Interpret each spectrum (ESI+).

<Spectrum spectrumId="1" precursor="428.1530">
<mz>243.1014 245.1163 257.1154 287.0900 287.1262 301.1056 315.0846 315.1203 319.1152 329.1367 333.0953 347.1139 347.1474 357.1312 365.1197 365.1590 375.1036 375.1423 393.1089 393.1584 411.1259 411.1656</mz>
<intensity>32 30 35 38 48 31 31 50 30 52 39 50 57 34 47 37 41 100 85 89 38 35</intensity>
<ion>"C15H15O3+" "C15H17O3+" "C16H17O3+" "C16H15O5+" "C17H19O4+" "C17H17O5+" "C17H15O6+" "C18H19O5+" "C17H19O6+" "" "C17H17O7+ loss of C2H9NO3" "" "" "" "" "" "" "" "" "" "C19H23O10+ loss of NH3" ""</ion>
</Spectrum>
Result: Likely formula C19H22O10 ([M+NH4]+, ion C19H26NO10+). (p = 0.88). Retention time: 4.3 min.

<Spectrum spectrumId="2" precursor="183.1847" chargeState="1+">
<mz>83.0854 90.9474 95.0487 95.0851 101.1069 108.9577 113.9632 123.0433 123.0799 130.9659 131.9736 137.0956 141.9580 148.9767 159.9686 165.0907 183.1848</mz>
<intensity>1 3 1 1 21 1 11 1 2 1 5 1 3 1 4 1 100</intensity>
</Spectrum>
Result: Best ion formula, uncertain: C11H23N2+. This spectrum alone may not be enough to confirm it. Retention time: 4.3 min.

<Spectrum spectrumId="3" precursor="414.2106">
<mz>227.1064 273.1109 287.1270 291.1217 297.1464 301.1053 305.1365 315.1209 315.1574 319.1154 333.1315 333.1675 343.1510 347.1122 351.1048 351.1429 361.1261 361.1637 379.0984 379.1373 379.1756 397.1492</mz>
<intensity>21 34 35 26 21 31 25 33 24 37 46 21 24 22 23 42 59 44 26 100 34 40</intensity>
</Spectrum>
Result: Likely formula C20H28O8 ([M+NH4]+, ion C20H32NO8+). Retention time: 4.5 min.

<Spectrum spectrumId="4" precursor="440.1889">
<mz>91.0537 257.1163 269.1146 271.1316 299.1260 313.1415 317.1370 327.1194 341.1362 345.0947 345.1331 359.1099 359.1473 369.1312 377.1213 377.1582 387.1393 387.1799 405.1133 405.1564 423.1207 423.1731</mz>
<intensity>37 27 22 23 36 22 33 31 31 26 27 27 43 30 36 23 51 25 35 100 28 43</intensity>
<ion>"C7H7+" "C16H17O3+" "" "C17H19O3+" "C18H19O4+" "C19H21O4+" "C18H21O5+" "" "C20H21O5+ loss of CH9NO4" "C18H17O7+ loss of C3H13NO2" "C19H21O6+ loss of C2H9NO3" "C19H19O7+ loss of C2H11NO2" "C20H23O6+ loss of CH7NO3" "C21H21O6+ loss of H9NO3" "C19H21O8+ loss of C2H9NO" "C20H25O7+ loss of CH5NO2" "" "" "" "" "" ""</ion>
</Spectrum>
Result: Ion formula C21H30NO9+; adduct and structure open. (p = 0.99). Retention time: 4.6 min.

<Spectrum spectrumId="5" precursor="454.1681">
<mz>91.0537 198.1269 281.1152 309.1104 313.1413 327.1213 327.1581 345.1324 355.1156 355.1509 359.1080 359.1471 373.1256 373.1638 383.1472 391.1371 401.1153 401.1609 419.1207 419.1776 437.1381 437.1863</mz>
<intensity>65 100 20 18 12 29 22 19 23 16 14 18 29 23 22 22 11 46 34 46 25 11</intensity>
<ion>"C7H7+" "C14H16N+" "C18H17O3+" "C19H17O4+" "C19H21O4+" "C19H19O5+" "C20H23O4+" "C19H21O6+" "C20H19O6+ loss of CH9NO4" "" "" "C20H23O6+ loss of CH5NO4" "C20H21O7+ loss of CH7NO3" "" "" "C20H23O8+ loss of CH5NO2" "" "" "" "" "" ""</ion>
</Spectrum>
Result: Best ion formula, uncertain: C21H28NO10+. A better scan would help confirm this. (p = 0.86). Retention time: 4.6 min.

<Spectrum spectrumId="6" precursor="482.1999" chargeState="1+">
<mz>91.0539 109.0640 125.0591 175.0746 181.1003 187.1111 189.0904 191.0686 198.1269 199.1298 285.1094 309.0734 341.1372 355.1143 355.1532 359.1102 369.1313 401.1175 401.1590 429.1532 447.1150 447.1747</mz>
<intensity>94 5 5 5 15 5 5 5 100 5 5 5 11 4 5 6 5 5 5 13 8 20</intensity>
<ion>"C7H7+" "C7H9O+" "C7H9O2+" "C11H11O2+" "C14H13+" "C13H15O+" "C12H13O2+" "C11H11O3+" "C14H16N+" "" "" "" "C20H21O5+" "" "C21H23O5+" "" "C21H21O6+" "" "C22H25O7+ loss of CH7NO3" "C23H25O8+ loss of 2 H2O + NH3" "" ""</ion>
</Spectrum>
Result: Best ion formula, uncertain: C23H32NO10+. (p = 0.86). Retention time: 4.6 min.

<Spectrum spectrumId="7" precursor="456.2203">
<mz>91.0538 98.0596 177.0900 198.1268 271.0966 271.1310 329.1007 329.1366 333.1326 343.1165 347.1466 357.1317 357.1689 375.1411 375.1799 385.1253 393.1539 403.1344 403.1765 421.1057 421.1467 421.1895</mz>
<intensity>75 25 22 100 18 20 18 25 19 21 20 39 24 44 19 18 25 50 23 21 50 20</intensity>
<ion>"C7H7+" "" "C11H13O2+" "C14H16N+" "" "" "" "C19H21O5+" "" "C19H19O6+" "C19H23O6+" "C20H21O6+ loss of C2H13NO3" "C21H25O5+ loss of CH9NO4" "C20H23O7+ loss of C2H11NO2" "C21H27O6+ loss of CH7NO3" "" "C20H25O8+ loss of C2H9NO" "" "" "" "" ""</ion>
</Spectrum>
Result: Best ion formula, uncertain: C22H34NO9+. (p = 0.84). Retention time: 4.6 min.

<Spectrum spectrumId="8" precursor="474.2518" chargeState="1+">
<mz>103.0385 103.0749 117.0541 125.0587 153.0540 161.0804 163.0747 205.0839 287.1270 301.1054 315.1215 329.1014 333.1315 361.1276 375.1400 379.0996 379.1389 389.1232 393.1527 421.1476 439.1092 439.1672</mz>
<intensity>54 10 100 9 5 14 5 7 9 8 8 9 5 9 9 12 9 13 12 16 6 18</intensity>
<ion>"C4H7O3+" "C5H11O2+" "C5H9O3+" "C7H9O2+" "C8H9O3+" "C7H13O4+" "C10H11O2+" "" "" "" "" "" "" "" "" "" "" "" "" "" "" ""</ion>
</Spectrum>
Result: Likely formula C19H36O12 ([M+NH4]+, ion C19H40NO12+). Likely class: Carboxylic acids and derivatives. A better scan would help confirm this. (p = 0.91). Retention time: 4.7 min.
Candidates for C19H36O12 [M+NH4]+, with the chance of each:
COC(=O)COCCOCCOCCOCCOCCOCCOCCOCC(=O)O: 0.47
not listed: 0.53

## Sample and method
Source given for the study: environmental samples
Instrument: Q Exactive
Preparation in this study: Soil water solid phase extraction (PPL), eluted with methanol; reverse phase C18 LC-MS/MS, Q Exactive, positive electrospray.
Run details: material: soil dissolved organic matter; extract: solid phase extraction (PPL), methanol; setting: Amazon rain-forest soil; method: C18 reverse phase, positive mode, Q Exactive
Title: Soil DOM
